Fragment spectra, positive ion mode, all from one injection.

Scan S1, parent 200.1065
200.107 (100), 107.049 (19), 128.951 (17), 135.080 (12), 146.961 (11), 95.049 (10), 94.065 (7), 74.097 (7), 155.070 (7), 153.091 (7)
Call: Likely formula C13H13NO ([M+H]+, ion C13H14NO+). It comes off at 1.2 min.

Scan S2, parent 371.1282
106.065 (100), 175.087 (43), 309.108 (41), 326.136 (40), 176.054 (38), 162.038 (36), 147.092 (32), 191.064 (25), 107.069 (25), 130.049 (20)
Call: Precursor loses C6H12O6 to 191.064. Low-mass fragments fit 147.092 C9H11N2+, 106.065 C7H8N+. It comes off at 1.3 min.

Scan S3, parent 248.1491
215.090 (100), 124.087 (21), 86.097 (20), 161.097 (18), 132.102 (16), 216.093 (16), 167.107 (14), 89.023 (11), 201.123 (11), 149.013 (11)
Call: Best ion formula, uncertain: C11H22NO5+. This scan alone may not settle the call. It comes off at 0.8 min.

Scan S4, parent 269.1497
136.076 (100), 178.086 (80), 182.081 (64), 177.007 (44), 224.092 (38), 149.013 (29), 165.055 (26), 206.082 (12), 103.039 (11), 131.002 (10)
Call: [M+NH4]+ of C13H17NO4; best candidate, uncertain: Tyr-C4:0, CCCC(=O)NC(Cc1ccc(O)cc1)C(=O)O. Class: Carboxylic acids and derivatives. This scan alone may not settle the call. It comes off at 1.3 min.
Candidates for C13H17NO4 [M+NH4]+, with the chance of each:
  Tyr-C4:0, CCCC(=O)NC(Cc1ccc(O)cc1)C(=O)O, p=0.61
  CCOC(=O)C(Cc1ccc(O)cc1)NC(C)=O, p=0.08
  something else, p=0.31
Annotated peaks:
  103.039: C4H7O3+ (loss of C9H14N2O)
  136.076: C8H10NO+ (loss of C5H11NO3)
  165.055: C9H9O3+ (loss of C4H12N2O)
  178.086: C10H12NO2+ (loss of C3H9NO2)
  182.081: C9H12NO3+ (loss of C4H9NO)
  206.082: C11H12NO3+ (loss of C2H9NO)
  224.092: C11H14NO4+ (loss of C2H7N)

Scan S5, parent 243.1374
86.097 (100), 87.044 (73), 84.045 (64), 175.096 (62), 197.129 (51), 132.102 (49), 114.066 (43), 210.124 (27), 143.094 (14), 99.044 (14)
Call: Low-mass fragments fit 87.044 C4H7O2+, 86.097 C5H12N+. Commonly read as 86.097 (leucine or isoleucine immonium), though other structures fit. It comes off at 0.7 min.

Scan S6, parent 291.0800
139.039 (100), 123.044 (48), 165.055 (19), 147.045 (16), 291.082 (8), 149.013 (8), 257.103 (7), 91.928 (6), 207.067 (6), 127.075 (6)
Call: Candidate ion formulas, none certain: C14H15N2O3S+, score 0.65. Top candidate: [M+H]+ of C14H14N2O3S. If C14H15N2O3S+: fragment formulas: 165.055 C9H9O3+, 147.045 C9H7O2+, 139.039 C7H7O3+, 127.075 C7H11O2+, 123.044 C7H7O2+. It comes off at 0.9 min.

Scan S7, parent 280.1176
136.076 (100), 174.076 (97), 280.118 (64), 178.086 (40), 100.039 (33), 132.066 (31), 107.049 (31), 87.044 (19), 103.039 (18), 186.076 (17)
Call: Likely formula C14H17NO5 ([M+H]+, ion C14H18NO5+). It comes off at 1.5 min.
Annotated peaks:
  87.044: C4H7O2+ (loss of C10H11NO3)
  100.039: C4H6NO2+ (loss of C10H12O3)
  103.039: C4H7O3+ (loss of C10H11NO2)
  107.049: C7H7O+ (loss of C7H11NO4)
  132.066: C5H10NO3+ (loss of C9H8O2)
  136.076: C8H10NO+ (loss of C6H8O4)
  174.076: C7H12NO4+ (loss of C7H6O)
  178.086: C10H12NO2+ (loss of C4H6O3)
  186.076: C8H12NO4+ (loss of C6H6O)
  280.118: C14H18NO5+ precursor

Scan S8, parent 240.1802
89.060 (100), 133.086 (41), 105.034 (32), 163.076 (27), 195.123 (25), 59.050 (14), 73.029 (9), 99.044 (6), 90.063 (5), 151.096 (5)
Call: Best ion formula, uncertain: C10H26NO5+. Class: Organooxygen compounds. It comes off at 1.0 min.
Candidates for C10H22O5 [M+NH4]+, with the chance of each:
  3,6,9,12-Tetraoxatetradecan-1-ol, CCOCCOCCOCCOCCO, p=0.26
  Tetraglyme, COCCOCCOCCOCCOC, p=0.05
  something else, p=0.69
Annotated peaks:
  59.050: C3H7O+ (loss of C7H19NO4)
  73.029: C3H5O2+ (loss of C7H21NO3)
  89.060: C4H9O2+ (loss of C6H17NO3)
  99.044: C5H7O2+ (loss of C5H19NO3)
  151.096: C6H15O4+ (loss of C4H11NO)
  195.123: C8H19O5+ (loss of C2H7N)

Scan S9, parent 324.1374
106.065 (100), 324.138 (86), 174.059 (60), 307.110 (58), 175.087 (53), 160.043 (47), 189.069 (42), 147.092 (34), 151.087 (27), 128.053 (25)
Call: Likely CC1(C)SC(CNC(=O)C(N)c2ccccc2)NC1C(=O)O (C15H21N3O3S, [M+H]+). Class: Carboxylic acids and derivatives. It comes off at 1.3 min.
Candidates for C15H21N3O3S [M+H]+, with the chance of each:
  CC1(C)SC(CNC(=O)C(N)c2ccccc2)NC1C(=O)O, p=0.71
  something else, p=0.29
Annotated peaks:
  106.065: C7H8N+
  128.053: C6H10NS+ (loss of C9H12N2O3)
  147.092: C9H11N2+ (loss of C6H11NO3S)
  151.087: C8H11N2O+ (loss of C7H11NO2S)
  160.043: C6H10NO2S+ (loss of C9H12N2O)
  174.059: C7H12NO2S+ (loss of C8H10N2O)
  175.087: C10H11N2O+ (loss of C5H11NO2S)
  189.069: C7H13N2O2S+ (loss of C8H9NO)
  307.110: C15H19N2O3S+ (loss of NH3)
  324.138: C15H22N3O3S+ precursor

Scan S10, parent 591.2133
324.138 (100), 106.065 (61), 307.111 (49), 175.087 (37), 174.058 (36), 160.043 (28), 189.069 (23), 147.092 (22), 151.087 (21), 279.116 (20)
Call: Low-mass fragments fit 147.092 C9H11N2+, 106.065 C7H8N+. It comes off at 1.3 min.

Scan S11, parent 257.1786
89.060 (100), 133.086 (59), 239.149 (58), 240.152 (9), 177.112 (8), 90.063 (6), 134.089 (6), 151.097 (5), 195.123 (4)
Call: Best ion formula, uncertain: C10H26NO6+. The selected precursor is its M+1 isotope peak. It comes off at 1.1 min.

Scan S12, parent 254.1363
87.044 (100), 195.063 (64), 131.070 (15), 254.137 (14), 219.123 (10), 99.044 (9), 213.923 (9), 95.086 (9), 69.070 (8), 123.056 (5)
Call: Likely formula C11H21NO4 ([M+Na]+, ion C11H21NNaO4+). It comes off at 0.7 min.
Annotated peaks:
  69.070: C5H9+ (loss of C6H12NNaO4)
  87.044: C4H7O2+ (loss of C7H14NNaO2)
  95.086: C7H11+ (loss of C4H10NNaO4)
  99.044: C5H7O2+ (loss of C6H14NNaO2)
  131.070: C6H11O3+ (loss of C5H10NNaO)
  195.063: C8H12NaO4+ (loss of C3H9N)
  254.137: C11H21NNaO4+ precursor

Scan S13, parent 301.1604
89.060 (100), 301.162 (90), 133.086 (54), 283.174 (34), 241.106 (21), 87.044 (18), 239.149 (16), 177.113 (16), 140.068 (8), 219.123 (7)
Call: Low-mass fragments fit 89.060 C4H9O2+, 87.044 C4H7O2+. Commonly read as 89.060 (polyethylene glycol unit), though other structures fit. It comes off at 1.0 min.

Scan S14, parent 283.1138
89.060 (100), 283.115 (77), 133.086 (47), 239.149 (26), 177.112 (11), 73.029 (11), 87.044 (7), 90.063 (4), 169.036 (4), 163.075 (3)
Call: Best ion formula, uncertain: C12H20NaO6+. It comes off at 0.9 min.
Annotated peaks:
  73.029: C3H5O2+
  87.044: C4H7O2+ (loss of C8H13NaO4)
  89.060: C4H9O2+ (loss of C8H11NaO4)
  133.086: C6H13O3+ (loss of C6H7NaO3)
  177.112: C8H17O4+ (loss of C4H3NaO2)
  283.115: C12H20NaO6+ precursor

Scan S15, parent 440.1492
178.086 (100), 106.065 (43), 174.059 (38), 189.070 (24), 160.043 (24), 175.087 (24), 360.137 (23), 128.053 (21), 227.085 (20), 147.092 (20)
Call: Best ion formula, uncertain: C19H26N3O7S+. It comes off at 1.4 min.
Candidates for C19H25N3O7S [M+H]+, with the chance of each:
  CC1(C)SC(C(N=C(O)Cc2ccccc2)C(=O)OCC(N)C(=O)O)NC1C(=O)O, p=0.14
  CC(O)C(=O)NC(C(=O)NC(C(=O)O)C1NC(C(=O)O)C(C)(C)S1)c1ccccc1 (in silico), p=0.11
  something else, p=0.75
Annotated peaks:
  106.065: C7H8N+
  128.053: C6H10NS+
  147.092: C9H11N2+
  160.043: C6H10NO2S+
  174.059: C7H12NO2S+
  175.087: C10H11N2O+
  178.086: C10H12NO2+
  360.137: C18H22N3O3S+ (loss of CH4O4)

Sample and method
Species: Homo sapiens
Mass spectrometer: Q Exactive
Time: day 4
Material: feces
Extract: ethanol-water (9:1)
Method: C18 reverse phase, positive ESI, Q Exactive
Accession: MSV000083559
